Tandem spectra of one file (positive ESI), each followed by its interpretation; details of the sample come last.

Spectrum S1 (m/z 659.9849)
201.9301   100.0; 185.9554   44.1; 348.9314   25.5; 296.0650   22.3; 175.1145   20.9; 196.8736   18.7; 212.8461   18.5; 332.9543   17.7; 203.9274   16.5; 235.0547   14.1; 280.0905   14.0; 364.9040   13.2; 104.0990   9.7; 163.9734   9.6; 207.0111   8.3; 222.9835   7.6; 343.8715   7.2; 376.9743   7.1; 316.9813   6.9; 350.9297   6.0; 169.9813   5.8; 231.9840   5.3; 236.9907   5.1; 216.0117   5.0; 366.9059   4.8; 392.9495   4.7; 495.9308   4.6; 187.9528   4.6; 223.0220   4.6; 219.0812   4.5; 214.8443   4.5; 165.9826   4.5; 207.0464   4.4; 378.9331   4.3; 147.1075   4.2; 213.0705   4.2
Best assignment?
Reads as inorganic or metal-containing ion. A better scan would help confirm this. (p = 0.77). It comes off at 0.6 min.

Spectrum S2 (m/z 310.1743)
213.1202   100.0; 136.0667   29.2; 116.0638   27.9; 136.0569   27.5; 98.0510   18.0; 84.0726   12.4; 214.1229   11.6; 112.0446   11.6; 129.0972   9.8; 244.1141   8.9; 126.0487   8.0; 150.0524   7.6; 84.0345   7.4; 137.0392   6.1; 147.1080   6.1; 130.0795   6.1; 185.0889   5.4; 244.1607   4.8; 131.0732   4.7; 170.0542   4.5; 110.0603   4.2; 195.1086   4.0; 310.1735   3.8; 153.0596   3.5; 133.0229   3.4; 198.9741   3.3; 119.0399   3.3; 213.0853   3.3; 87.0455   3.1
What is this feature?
Ion formula probably C15H24N3O4+. A better scan would help confirm this. Much of the strong signal is not assigned to this ion. It comes off at 1.1 min.

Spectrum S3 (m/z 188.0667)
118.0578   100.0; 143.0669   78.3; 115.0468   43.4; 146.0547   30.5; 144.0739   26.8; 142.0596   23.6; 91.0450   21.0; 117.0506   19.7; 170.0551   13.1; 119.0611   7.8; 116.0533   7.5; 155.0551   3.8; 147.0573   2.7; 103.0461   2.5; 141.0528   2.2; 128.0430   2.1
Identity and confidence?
Neutral losses: H2O to 170.0551. Low-mass fragments fit 170.0551 C6H8N3O3+. It comes off at 2.5 min.

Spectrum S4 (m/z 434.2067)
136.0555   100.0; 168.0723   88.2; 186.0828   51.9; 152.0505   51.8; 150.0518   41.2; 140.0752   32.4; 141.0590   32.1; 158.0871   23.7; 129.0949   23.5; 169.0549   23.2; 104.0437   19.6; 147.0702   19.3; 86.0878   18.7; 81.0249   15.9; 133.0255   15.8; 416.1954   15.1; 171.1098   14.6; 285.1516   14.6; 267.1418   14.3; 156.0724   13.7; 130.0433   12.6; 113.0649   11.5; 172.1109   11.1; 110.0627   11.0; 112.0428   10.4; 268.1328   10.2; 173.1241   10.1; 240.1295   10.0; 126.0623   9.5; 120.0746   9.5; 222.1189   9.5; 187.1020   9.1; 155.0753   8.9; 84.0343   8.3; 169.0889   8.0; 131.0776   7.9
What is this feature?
Ion formula probably C17H32N5O6S+. A better scan would help confirm this. (p = 0.68). It comes off at 3.1 min.
Possible structures for C17H31N5O6S [M+H]+ (probability): CSCCC(NC(=O)C(NC(=O)CNC(=O)C(N)CCC(N)=O)C(C)C)C(=O)O (in silico) (13%); other (87%)
Fragment ions: 416.1954: C17H30N5O5S+ (loss of H2O); 268.1328: C9H22N3O4S+; 240.1295: C6H18N5O5+; 222.1189: C6H16N5O4+; 187.1020: C7H15N4S+; 169.0549: C6H9N4S+; 150.0518: C3H8N3O4+; 147.0702: C4H11N4S+; 130.0433: C4H8N3S+

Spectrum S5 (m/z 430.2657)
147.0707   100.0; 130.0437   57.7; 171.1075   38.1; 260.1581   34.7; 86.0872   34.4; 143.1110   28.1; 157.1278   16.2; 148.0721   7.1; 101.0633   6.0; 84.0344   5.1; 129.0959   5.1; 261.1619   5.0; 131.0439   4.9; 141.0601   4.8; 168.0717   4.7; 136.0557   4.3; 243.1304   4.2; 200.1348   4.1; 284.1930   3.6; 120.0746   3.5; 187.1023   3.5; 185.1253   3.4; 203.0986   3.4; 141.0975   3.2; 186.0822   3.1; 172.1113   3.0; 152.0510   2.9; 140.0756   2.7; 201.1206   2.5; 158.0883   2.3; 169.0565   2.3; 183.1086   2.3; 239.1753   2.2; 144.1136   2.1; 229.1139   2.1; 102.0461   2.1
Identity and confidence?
Ion formula probably C19H36N5O6+. A better scan would help confirm this. Much of the strong signal is not assigned to this ion. It comes off at 3.1 min.

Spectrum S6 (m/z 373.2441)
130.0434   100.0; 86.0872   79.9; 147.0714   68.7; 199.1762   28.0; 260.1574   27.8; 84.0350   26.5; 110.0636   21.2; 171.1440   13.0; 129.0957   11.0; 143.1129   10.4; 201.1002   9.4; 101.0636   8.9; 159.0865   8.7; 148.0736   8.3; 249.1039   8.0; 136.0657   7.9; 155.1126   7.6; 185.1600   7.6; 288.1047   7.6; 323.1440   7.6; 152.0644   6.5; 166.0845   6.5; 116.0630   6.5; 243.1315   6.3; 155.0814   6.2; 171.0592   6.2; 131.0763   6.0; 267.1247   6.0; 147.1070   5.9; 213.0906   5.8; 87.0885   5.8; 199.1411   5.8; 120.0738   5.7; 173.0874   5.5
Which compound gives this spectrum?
Ion formula probably C17H33N4O5+. A better scan would help confirm this. Much of the strong signal is not assigned to this ion. It comes off at 3.1 min.

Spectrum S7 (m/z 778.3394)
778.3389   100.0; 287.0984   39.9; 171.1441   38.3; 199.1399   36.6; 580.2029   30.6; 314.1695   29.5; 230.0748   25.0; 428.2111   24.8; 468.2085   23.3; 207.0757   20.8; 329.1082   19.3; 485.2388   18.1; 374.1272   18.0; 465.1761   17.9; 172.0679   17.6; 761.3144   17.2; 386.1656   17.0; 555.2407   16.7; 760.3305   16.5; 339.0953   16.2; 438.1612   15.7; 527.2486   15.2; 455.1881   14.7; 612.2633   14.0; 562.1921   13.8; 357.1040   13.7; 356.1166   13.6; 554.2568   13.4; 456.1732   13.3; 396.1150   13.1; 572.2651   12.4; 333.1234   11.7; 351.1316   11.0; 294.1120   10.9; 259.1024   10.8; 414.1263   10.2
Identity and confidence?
C30H52N9O13S+; most likely C30H51N9O13S as [M+H]+. No structure assigned. (p = 0.80). It comes off at 3.2 min.
Possible structures for C30H51N9O13S [M+H]+ (probability): CSCCC(NC(=O)CNC(=O)C(CO)NC(=O)CNC(=O)C(CC(N)=O)NC(=O)C(CC(=O)O)NC(=O)C(NC(=O)C(N)C(C)C)C(C)C)C(=O)O (in silico) (18%); other (82%)
Fragment ions: 778.3389: precursor; 761.3144: C30H49N8O13S+ (loss of NH3); 760.3305: C30H50N9O12S+ (loss of H2O); 207.0757: C10H11N2O3+

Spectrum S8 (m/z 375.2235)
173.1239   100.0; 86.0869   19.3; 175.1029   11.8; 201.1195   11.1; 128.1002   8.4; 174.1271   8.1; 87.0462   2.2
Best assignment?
Ion formula probably C16H31N4O6+. A better scan would help confirm this. It comes off at 3.2 min.

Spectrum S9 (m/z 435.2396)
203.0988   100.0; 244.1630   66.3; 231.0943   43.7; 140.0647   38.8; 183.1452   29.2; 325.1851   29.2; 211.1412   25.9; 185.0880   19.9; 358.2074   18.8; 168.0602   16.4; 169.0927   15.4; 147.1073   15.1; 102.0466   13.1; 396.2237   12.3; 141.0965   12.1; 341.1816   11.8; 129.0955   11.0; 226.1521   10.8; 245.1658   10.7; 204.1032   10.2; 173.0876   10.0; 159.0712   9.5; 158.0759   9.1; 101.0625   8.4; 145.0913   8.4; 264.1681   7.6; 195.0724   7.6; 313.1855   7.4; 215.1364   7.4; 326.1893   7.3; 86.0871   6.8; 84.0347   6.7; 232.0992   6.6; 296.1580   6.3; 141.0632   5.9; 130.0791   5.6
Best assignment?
Reads as magnesium adduct ion (MgC15H38N3O8Na+). (p = 0.59). It comes off at 3.2 min.

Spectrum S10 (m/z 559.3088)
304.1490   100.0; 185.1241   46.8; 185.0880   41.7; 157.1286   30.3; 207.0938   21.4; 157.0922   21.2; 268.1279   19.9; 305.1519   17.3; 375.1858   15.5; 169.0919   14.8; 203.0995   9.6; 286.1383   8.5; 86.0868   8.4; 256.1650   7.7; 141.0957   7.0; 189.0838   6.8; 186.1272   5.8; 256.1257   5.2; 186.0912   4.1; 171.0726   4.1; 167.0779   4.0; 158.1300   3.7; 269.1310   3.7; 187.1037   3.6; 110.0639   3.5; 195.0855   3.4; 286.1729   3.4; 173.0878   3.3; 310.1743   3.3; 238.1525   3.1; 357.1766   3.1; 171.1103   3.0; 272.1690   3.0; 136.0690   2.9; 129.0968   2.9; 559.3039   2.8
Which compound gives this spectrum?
C24H43N6O9+; most likely C24H42N6O9 as [M+H]+. No structure assigned. (p = 0.88). It comes off at 3.3 min.
Fragment ions: 559.3039: precursor; 375.1858: C15H27N4O7+; 256.1650: C12H22N3O3+; 256.1257: C6H18N5O6+

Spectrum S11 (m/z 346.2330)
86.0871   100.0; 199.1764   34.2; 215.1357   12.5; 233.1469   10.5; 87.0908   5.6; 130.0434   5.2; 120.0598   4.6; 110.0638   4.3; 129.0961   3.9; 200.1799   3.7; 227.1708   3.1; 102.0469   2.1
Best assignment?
Ion formula probably C16H32N3O5+. A better scan would help confirm this. Much of the strong signal is not assigned to this ion. It comes off at 3.3 min.

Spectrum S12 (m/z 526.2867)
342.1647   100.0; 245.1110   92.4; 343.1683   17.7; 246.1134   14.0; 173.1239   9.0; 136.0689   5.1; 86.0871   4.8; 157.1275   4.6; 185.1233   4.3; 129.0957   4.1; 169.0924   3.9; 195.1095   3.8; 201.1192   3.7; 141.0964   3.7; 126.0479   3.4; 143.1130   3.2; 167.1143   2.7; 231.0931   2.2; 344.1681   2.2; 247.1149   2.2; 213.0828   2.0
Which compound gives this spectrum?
C24H40N5O8+; most likely C24H39N5O8 as [M+H]+. No structure assigned. (p = 0.70). It comes off at 3.3 min.
Possible structures for C24H39N5O8 [M+H]+ (probability): CCC(C)C(N)C(=O)NC(C)C(=O)N1CCCC1C(=O)N1CCCC1C(=O)NC(CCC(=O)O)C(=O)O (21%); CCC(C)C(NC(=O)C(C)N)C(=O)N1CCCC1C(=O)N1CCCC1C(=O)NC(CCC(=O)O)C(=O)O (in silico) (4%); CC(C)CC(NC(=O)C(C)N)C(=O)N1CCCC1C(=O)N1CCCC1C(=O)NC(CCC(=O)O)C(=O)O (in silico) (4%); other (71%)
Fragment ions: 342.1647: C15H24N3O6+; 245.1110: C8H15N5O4+•

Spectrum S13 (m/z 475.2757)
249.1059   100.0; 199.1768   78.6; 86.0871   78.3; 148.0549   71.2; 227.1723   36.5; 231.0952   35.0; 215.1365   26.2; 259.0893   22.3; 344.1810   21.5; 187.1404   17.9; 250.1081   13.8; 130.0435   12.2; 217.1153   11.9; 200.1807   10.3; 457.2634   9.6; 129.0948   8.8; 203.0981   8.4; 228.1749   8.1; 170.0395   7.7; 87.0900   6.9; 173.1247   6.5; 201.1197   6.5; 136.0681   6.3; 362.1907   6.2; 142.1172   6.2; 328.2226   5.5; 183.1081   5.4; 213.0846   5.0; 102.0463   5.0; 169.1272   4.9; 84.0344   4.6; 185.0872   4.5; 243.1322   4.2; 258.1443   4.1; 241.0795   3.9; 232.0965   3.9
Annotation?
Ion formula probably C21H39N4O8+. A better scan would help confirm this. Much of the strong signal is not assigned to this ion. It comes off at 3.4 min.

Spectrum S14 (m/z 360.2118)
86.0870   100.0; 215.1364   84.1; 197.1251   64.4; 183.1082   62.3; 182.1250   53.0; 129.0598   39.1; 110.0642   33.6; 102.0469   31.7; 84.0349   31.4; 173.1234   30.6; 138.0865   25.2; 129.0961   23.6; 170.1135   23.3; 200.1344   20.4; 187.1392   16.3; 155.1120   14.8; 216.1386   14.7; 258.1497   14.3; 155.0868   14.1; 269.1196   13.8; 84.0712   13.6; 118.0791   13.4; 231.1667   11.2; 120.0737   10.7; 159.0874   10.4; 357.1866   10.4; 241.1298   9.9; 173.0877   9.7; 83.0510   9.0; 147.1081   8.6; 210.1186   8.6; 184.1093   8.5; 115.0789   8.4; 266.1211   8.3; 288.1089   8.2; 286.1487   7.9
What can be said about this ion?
Ion formula probably C16H30N3O6+. A better scan would help confirm this. Much of the strong signal is not assigned to this ion. It comes off at 3.4 min.

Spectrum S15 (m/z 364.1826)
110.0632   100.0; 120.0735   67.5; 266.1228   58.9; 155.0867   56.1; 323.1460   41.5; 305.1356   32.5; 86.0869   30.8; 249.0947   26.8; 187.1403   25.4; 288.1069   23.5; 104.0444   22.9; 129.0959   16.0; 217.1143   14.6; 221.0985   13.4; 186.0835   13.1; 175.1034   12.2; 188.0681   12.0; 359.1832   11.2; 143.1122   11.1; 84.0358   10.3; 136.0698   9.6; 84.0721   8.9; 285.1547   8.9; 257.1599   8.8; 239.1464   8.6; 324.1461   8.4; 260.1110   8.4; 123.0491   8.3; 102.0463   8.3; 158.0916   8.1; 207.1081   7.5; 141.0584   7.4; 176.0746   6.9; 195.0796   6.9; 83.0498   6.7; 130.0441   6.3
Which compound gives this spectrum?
Low-mass fragments fit 158.0916 C6H12N3O2+, 83.0498 C5H7O+. It comes off at 3.4 min.

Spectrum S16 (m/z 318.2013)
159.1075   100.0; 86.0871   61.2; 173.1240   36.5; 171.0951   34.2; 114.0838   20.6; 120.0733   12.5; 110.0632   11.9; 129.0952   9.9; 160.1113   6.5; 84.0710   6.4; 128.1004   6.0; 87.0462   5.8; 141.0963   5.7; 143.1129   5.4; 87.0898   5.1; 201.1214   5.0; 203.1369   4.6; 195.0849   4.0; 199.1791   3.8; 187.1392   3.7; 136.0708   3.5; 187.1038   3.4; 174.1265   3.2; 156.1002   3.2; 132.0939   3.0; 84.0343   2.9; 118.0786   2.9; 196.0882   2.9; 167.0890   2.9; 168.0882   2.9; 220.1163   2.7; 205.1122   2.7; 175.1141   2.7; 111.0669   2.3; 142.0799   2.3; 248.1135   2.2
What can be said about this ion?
The ion is C14H28N3O5+. A better scan would help confirm this. Much of the strong signal is not assigned to this ion. It comes off at 3.5 min.

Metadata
Species: Kyphosus vaigiensis
MS platform: maXis
Preparation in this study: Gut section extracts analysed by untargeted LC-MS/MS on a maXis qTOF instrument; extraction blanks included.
Run details: treatment: Gracilaria diet; setting: farmed; material: pyloric caeca
Data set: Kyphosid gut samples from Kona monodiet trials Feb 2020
Tags: fish, seaweed, digestion, metabolomics
